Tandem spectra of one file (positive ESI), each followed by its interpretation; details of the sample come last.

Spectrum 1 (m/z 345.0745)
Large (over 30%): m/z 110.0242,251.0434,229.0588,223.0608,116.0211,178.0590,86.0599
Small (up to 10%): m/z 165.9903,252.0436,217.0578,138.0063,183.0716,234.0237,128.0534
By mass alone: 86.0599 C4H8NO+. Tentative formulas, best first: C13H17N2O7S+ (100% of fragment height). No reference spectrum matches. RT = 2.7 min

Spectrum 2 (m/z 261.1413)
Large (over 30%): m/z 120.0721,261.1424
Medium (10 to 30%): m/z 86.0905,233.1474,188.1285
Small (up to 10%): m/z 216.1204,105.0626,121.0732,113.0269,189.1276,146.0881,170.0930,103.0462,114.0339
Losses from the precursor: CO to 233.1474. Tentative formulas, best first: C15H21N2S+ (45% of fragment height). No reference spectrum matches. RT = 2.8 min

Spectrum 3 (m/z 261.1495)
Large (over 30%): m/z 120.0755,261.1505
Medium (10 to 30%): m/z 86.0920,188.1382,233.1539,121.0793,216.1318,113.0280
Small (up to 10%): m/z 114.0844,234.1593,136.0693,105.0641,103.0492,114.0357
Losses from the precursor: CO to 233.1539. By mass alone: 105.0641 C3H9N2O2+. No formula scored well. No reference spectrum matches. RT = 2.9 min

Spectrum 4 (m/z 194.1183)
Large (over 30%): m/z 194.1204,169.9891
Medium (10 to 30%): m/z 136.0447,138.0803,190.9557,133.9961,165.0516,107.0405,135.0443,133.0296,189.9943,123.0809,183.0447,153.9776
Losses from the precursor: C3H9N to 135.0443. No formula scored well. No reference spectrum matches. RT = 4.3 min

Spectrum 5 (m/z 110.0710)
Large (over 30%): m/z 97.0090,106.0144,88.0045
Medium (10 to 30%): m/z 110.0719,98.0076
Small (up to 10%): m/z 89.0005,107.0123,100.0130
Ion formula C5H8N3+; adduct and structure open. A better scan would help confirm this. Some main peaks are unassigned, so the spectrum may be mixed. RT = 7.8 min

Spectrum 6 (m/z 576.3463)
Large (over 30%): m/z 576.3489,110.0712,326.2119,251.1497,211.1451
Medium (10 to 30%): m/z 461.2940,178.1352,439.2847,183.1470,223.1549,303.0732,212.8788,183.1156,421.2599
Ion formula probably C28H46N7O6+. A better scan would help confirm this. Estimated probability 0.79. RT = 11.2 min.
Peak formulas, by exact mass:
- 576.3489: C28H46N7O6+ (precursor)
- 439.2847: C24H35N6O2+
- 211.1451: C11H19N2O2+
- 183.1156: C14H15+
- 110.0712: C5H8N3+
Possible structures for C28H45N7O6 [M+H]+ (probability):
- 0.16 CC(C)CC(NC(=O)C1CCCN1C(=O)C(CC(C)C)NC(=O)C(N)Cc1cnc[nH]1)C(=O)N1CCCC1C(=O)O
- 0.06 CCC(C)C(NC(=O)C1CCCN1C(=O)C(NC(=O)C(N)Cc1cnc[nH]1)C(C)CC)C(=O)N1CCCC1C(=O)O (in silico)
- 0.04 CC(C)CC(N)C(=O)NC(Cc1cnc[nH]1)C(=O)N1CCCC1C(=O)NC(CC(C)C)C(=O)N1CCCC1C(=O)O (in silico)
- 0.74 not listed

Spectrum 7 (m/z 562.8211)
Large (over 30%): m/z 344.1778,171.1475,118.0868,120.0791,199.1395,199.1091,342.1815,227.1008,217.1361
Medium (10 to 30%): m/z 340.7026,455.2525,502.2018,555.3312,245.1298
By mass alone: 118.0868 C5H12NO2+. No formula scored well. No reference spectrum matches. RT = 11.3 min

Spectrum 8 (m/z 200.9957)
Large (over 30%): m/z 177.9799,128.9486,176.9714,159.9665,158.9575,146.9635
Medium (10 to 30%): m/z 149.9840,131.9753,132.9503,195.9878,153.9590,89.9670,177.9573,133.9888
Likely inorganic or metal-containing ion. Estimated probability 0.80. RT = 12.8 min

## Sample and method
Study organism: Escherichia coli
Instrument: maXis 4G
This injection: material: culture supernatant; medium: tryptic soy broth; extract: solid-phase extraction, methanol eluate
Title: AMG Bloom Attack
MassIVE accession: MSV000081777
